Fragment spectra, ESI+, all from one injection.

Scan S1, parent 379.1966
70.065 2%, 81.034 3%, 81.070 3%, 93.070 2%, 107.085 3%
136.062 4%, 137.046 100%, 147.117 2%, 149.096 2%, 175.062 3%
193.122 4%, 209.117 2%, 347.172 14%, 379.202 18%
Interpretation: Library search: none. No formula scored well. Losses from the precursor: CH4O to 347.172. Low-mass fragments fit 137.046 C5H5N4O+. Retention time: 229 s.

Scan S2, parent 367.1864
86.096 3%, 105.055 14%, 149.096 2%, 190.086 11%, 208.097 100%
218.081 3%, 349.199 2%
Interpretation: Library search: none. Candidate ion formulas, none certain: C18H27N2O6+ (score 0.74, explains 93%). The first would be C18H26N2O6 as [M+H]+. Assuming C18H27N2O6+: peaks explained: 208.097 C11H14NO3+, 190.086 C11H12NO2+, 105.055 C4H9O3+. Retention time: 232 s.

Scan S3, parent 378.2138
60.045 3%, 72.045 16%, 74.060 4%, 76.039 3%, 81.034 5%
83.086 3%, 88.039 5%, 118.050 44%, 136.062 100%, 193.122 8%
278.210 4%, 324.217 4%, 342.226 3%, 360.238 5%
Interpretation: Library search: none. Candidate ion formulas, none certain: C18H28N5O4+ (score 0.28, explains 86%). Low-mass fragments fit 136.062 C5H6N5+, 118.050 C4H8NO3+, 88.039 C3H6NO2+, 72.045 C3H6NO+. Commonly read as 136.062 (protonated adenine), though other structures fit. Retention time: 227 s.

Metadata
Source given for the study: environmental samples
Acquired on: Q Exactive
Method: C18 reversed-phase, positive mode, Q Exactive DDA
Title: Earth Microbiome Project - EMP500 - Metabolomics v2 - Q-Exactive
